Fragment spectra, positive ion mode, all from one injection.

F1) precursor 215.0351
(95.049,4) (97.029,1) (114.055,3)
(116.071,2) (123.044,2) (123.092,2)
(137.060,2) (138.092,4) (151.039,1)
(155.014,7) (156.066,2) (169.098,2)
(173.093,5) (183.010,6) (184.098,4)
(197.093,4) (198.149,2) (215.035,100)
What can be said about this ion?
Losses from the precursor: CH4O to 183.010, C2H4O2 to 155.014. Fragments with one fitting formula: 137.060 C8H9O2+. No confident formula. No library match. Retention 1.0 min.

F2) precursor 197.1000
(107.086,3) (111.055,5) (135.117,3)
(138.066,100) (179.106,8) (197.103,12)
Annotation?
No confident formula. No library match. Retention 1.0 min.

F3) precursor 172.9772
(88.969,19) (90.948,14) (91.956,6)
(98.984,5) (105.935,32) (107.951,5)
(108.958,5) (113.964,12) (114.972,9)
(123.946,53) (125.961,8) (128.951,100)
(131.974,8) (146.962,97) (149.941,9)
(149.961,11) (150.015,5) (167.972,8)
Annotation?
Likely inorganic or metal-containing ion. Retention 0.8 min.

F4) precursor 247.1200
(76.076,2)(C3H10NO+) (86.060,2)(C4H8NO+) (130.087,1)(C6H12NO2+)
(144.102,11) (160.088,3)(C9H10N3+ (loss of C3H5NO2)) (161.071,1)(C9H9N2O+ (loss of C3H6N2O))
(161.129,3) (174.103,7)(C10H12N3+ (loss of C2H3NO2)) (176.106,1)
(184.086,1)(C11H10N3+ (loss of CH5NO2)) (187.075,1) (189.114,4)(C10H13N4+ (loss of C2H2O2))
(201.113,1)(C11H13N4+ (loss of CH2O2)) (202.098,14)(C11H12N3O+ (loss of CH3NO)) (217.109,14)(C11H13N4O+ (loss of CH2O))
(219.125,6)(C11H15N4O+ (loss of CO)) (229.109,2)(C12H13N4O+ (loss of H2O)) (247.119,100)(C12H15N4O2+ (precursor))
Annotation?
Ion C12H15N4O2+, likely [M+H]+ of C12H14N4O2; structure open. Retention 1.1 min.

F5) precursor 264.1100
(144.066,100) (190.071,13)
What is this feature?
Fragments with one fitting formula: 144.066 C6H10NO3+. No confident formula. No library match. Retention 1.2 min.

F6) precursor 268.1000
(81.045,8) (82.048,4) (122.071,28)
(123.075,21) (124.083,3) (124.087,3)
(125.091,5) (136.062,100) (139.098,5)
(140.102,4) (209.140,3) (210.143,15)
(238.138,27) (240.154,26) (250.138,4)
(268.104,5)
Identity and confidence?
Fragments with one fitting formula: 81.045 C4H5N2+. No confident formula. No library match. Retention 0.9 min.

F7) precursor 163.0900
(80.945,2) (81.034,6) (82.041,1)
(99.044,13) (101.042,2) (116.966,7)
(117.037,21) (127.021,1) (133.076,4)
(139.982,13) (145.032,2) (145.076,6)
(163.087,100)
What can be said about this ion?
No confident formula. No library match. Retention 1.2 min.

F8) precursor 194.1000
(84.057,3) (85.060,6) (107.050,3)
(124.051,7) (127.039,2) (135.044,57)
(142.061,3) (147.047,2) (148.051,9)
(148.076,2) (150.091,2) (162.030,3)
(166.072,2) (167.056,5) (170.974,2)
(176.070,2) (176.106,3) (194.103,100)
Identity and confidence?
No confident formula. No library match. Retention 1.1 min.

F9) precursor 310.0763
(89.023,100)(C3H5O3+) (99.008,5)(C4H3O3+) (135.029,18)(C4H7O5+)
(159.029,7)(C6H7O5+) (187.024,16)(C7H7O6+) (205.035,8)(C7H9O7+)
(215.019,3) (233.030,5)(C8H9O8+ (loss of C2H7NO2))
What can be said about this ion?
Ion formula probably C10H16NO10+. Retention 1.5 min.
Structure candidates for C10H12O10 [M+NH4]+, most likely first: 0.06 CC(=O)OC(CC(=O)OC(CC(=O)O)C(=O)O)C(=O)O (in silico); 0.05 CC(=O)OC(CC(=O)O)C(=O)OC(CC(=O)O)C(=O)O (in silico); 0.04 CC(=O)OC(CC(=O)O)C(=O)OC(=O)C(O)CC(=O)O; 0.85 none of these

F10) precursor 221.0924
(130.065,37)(C9H8N+ (loss of C2H5NO3)) (132.044,14)(C8H6NO+ (loss of C3H7NO2)) (157.076,46)(C10H9N2+ (loss of CH2O2 + H2O))
(158.060,61)(C10H8NO+ (loss of CH5NO2)) (175.087,100)(C10H11N2O+ (loss of CH2O2)) (203.082,44)(C11H11N2O2+ (loss of H2O))
(204.066,4)(C11H10NO3+ (loss of NH3)) (221.093,23)(C11H13N2O3+ (precursor))
Annotation?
[M+H]+ of C11H12N2O3; best candidate, uncertain: Oxindolylalanine, NC(CC1C(=O)Nc2ccccc21)C(=O)O. Likely class: Indoles and derivatives. Retention 1.0 min.
Structure candidates for C11H12N2O3 [M+H]+, most likely first: 0.64 Oxindolylalanine, NC(CC1C(=O)Nc2ccccc21)C(=O)O; 0.04 O=C(O)C1CC2c3ccccc3NOC2N1; 0.04 2-(3-amino-2-oxo-3,4-dihydro-1H-quinolin-4-yl)acetic acid, NC1C(=O)Nc2ccccc2C1CC(=O)O; 0.03 O=C(O)C1CC2(O)c3ccccc3NC2N1; 0.25 none of these

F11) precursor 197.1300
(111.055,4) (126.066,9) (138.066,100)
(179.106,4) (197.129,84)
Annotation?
No confident formula. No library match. Retention 1.0 min.

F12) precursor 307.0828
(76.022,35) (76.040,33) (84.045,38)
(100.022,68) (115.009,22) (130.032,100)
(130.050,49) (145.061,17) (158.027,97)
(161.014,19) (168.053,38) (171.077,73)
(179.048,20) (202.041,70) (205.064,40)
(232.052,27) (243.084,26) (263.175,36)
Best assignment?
Losses from the precursor: C2H5NO2 to 232.052. Fragments with one fitting formula: 84.045 C4H6NO+, 76.040 C2H6NO2+. No confident formula. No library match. Retention 1.2 min.

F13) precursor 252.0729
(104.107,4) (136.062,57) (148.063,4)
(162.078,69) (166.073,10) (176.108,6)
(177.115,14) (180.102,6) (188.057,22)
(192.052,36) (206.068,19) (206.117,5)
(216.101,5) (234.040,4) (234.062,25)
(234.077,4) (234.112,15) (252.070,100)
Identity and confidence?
Losses from the precursor: H2O to 234.062, CH2O2 to 206.068, C2H4O2 to 192.052, CH2O2 + H2O to 188.057. Tentative formulas, best first: C9H10N5O4+ 0.95. The first would be C9H9N5O4 as [M+H]+. If C9H10N5O4+: main product ions: 234.062 C9H8N5O3+, 206.068 C8H8N5O2+, 192.052 C7H6N5O2+, 188.057 C8H6N5O+, 166.073 C6H8N5O+, 162.078 C7H8N5+, 148.063 C6H6N5+, 136.062 C5H6N5+. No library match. Retention 0.9 min.

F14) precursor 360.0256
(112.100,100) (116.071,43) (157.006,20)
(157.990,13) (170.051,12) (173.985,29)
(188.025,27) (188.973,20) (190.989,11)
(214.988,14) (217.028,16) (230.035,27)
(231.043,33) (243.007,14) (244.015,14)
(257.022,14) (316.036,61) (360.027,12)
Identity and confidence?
Likely iron adduct ion: FeC11H16N2O8+. Retention 0.9 min.

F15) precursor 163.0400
(80.945,4) (81.034,27)(C5H5O+ (loss of CH6O2S)) (82.042,4)
(89.042,3) (99.044,63)(C5H7O2+ (loss of CH4OS)) (101.042,6)(C5H9S+ (loss of CH2O3))
(116.966,17) (117.037,93)(C5H9OS+ (loss of CH2O2)) (127.021,5)(C6H7OS+ (loss of 2 H2O))
(133.076,13) (139.982,29) (145.032,7)(C6H9O2S+ (loss of H2O))
(145.076,18) (163.043,100)(C6H11O3S+ (precursor))
Best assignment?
Ion C6H11O3S+, likely [M+H]+ of C6H10O3S; structure open. Retention 1.1 min.

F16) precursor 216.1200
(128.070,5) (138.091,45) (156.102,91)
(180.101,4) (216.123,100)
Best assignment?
No confident formula. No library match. Retention 1.0 min.

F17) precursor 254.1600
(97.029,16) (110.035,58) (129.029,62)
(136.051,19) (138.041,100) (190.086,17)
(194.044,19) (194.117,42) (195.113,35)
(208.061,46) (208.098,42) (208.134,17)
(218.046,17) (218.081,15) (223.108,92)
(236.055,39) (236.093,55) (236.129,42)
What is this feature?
Ion formula probably C10H24NO6+. The call may need more than this one scan. Retention 0.9 min.

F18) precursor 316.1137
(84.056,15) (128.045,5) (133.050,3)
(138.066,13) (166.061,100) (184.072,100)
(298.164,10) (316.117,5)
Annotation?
Losses from the precursor: C5H8O4 to 184.072. Tentative formulas, best first: C12H18N3O7+ 0.89. The first would be C12H17N3O7 as [M+H]+. If C12H18N3O7+: fragment formulas: 184.072 C7H10N3O3+, 166.061 C7H8N3O2+, 138.066 C6H8N3O+, 128.045 C4H6N3O2+, 84.056 C3H6N3+. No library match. Retention 1.4 min.

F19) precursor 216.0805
(81.057,2) (96.068,3) (111.092,2)(C6H11N2+)
(112.022,3)(C5H6NS+) (114.037,27)(C5H8NS+) (128.041,5)
(129.048,8)(C5H9N2S+ (loss of C3H5NO2)) (140.017,8)(C6H6NOS+ (loss of C2H8N2O)) (141.048,19)(C6H9N2S+ (loss of C2H5NO2))
(155.082,10)(C7H11N2O2+ (loss of CH3NS)) (156.090,10) (158.027,30)(C6H8NO2S+ (loss of C2H6N2))
(170.076,2) (175.054,3)(C6H11N2O2S+ (loss of C2H3N)) (185.038,13)(C7H9N2O2S+ (loss of CH5N))
(187.054,6)(C7H11N2O2S+ (loss of CH3N)) (189.070,28)(C7H13N2O2S+ (loss of HCN)) (216.081,100)(C8H14N3O2S+ (precursor))
What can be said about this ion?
Ion formula probably C8H14N3O2S+. The call may need more than this one scan. Retention 0.9 min.
Structure candidates for C8H13N3O2S [M+H]+, most likely first: 0.47 Ovothiol B, CNC(Cc1c(S)ncn1C)C(=O)O; 0.53 none of these

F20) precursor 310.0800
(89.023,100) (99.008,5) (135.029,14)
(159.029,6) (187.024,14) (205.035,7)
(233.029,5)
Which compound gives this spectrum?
Fragments with one fitting formula: 159.029 C6H7O5+, 89.023 C3H5O3+. Tentative formulas, best first: C9H17N3O7P+ 0.34. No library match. Retention 1.4 min.

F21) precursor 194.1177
(84.057,2) (85.060,4) (107.049,4)(C7H7O+ (loss of C4H9NO))
(124.051,2) (127.039,2) (135.044,51)(C8H7O2+ (loss of C3H9N))
(148.051,8) (176.107,2) (194.118,100)(C11H16NO2+ (precursor))
Which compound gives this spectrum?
Ion formula C11H16NO2+; adduct and structure open. A better scan would help confirm this. Retention 1.0 min.

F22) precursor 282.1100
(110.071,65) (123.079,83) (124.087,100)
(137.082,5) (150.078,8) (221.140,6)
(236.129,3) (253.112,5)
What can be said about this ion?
Fragments with one fitting formula: 150.078 C6H8N5+, 124.087 C6H10N3+, 110.071 C5H8N3+. No confident formula. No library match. Retention 1.3 min.

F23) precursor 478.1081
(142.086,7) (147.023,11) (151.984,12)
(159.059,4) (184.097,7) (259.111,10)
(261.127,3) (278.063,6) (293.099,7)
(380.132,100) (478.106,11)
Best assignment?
Losses from the precursor: H3PO4 to 380.132. Fragments with one fitting formula: 142.086 C7H12NO2+. No confident formula. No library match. Retention 1.0 min.

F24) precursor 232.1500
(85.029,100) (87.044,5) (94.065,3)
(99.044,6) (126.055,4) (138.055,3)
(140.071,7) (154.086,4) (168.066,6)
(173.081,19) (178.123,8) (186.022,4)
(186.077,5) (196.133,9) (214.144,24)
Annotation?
No confident formula. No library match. Retention 1.1 min.

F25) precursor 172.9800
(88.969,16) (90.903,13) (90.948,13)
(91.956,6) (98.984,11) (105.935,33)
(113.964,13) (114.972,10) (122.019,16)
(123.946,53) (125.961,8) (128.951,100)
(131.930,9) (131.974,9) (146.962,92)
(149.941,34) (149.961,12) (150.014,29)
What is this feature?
Likely inorganic or metal-containing ion. Retention 0.7 min.

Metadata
Sample origin: Pseudo-nitzschia hasleana
Acquired on: Q-Exactive
Sample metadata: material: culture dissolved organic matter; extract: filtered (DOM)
Study: Pseudonitzschia Metabolomes
